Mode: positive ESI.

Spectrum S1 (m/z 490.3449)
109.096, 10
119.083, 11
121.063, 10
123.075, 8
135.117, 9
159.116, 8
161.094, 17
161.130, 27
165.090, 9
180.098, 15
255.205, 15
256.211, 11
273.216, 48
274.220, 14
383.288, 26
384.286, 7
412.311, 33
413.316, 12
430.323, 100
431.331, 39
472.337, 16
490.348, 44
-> Losses from the precursor: C2H4O2 to 430.323. Small ions: 135.117 C10H15+. tR 370 s.

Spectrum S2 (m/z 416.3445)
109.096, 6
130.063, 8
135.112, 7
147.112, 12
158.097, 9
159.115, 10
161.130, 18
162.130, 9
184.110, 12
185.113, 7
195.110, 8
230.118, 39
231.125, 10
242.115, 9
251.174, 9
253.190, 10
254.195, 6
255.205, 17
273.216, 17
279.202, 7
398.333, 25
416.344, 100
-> Losses from the precursor: H2O to 398.333. Small ions: 158.097 C11H12N+, 147.112 C6H15N2O2+, 135.112 C5H15N2O2+. tR 406 s.

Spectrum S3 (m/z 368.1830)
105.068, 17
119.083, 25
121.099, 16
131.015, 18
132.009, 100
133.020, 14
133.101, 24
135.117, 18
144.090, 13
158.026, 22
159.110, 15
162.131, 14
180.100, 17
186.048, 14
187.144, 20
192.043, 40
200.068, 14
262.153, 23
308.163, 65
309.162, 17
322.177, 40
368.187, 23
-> Losses from the precursor: CH2O2 to 322.177, C2H4O2 to 308.163. Small ions: 135.117 C10H15+, 133.101 C10H13+. tR 395 s.

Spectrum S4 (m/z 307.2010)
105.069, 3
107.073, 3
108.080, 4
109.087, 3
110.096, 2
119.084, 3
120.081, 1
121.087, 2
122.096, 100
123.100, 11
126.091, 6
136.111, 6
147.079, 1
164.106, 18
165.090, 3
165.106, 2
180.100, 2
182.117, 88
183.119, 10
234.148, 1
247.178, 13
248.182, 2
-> Best ion formula, uncertain: C17H27N2O3+. tR 345 s.
Fragment ions: 108.080 = C7H10N+ loss of C10H17NO3; 122.096 = C8H12N+ loss of C9H15NO3; 126.091 = C7H12NO+ loss of C10H15NO2; 136.111 = C9H14N+ loss of C8H13NO3; 164.106 = C10H14NO+ loss of C7H13NO2; 182.117 = C10H16NO2+ loss of C7H11NO; 247.178 = C15H23N2O+ loss of C2H4O2

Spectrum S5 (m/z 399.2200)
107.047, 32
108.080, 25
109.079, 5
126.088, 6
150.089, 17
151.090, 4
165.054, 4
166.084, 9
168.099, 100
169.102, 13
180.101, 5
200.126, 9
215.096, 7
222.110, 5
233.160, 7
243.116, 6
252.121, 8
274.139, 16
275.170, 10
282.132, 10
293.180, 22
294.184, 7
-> Best ion formula, uncertain: C21H35O5S+. Another ion of the same compound would help confirm this. Much of the strong signal is not assigned to this ion. tR 366 s.

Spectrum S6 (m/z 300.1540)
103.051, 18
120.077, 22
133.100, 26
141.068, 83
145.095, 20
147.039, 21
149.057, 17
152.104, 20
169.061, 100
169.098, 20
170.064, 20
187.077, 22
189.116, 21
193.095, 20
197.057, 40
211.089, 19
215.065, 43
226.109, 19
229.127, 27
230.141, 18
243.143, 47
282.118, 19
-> No confident match or formula. tR 385 s.

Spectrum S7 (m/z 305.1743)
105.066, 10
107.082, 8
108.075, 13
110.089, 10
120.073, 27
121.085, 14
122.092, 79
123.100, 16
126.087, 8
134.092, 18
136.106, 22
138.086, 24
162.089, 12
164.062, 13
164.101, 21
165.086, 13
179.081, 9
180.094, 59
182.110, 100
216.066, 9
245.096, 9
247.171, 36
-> Small ions: 121.085 C5H13O3+. tR 353 s.

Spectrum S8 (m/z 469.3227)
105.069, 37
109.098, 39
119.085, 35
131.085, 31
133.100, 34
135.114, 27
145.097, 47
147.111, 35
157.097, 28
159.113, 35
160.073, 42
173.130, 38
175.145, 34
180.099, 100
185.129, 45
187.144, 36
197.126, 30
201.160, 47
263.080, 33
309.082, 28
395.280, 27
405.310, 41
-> Small ions: 147.111 C6H15N2O2+, 131.085 C10H11+. tR 392 s.

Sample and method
Listed for the study as a whole: Homo sapiens, Rattus norvegicus
Instrument: maXis
Preparation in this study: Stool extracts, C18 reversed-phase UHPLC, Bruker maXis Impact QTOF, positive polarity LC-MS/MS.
Material: stool
Method: C18 RP-UHPLC, positive mode, Bruker maXis Impact
Title: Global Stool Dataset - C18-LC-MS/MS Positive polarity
Keywords: Stool
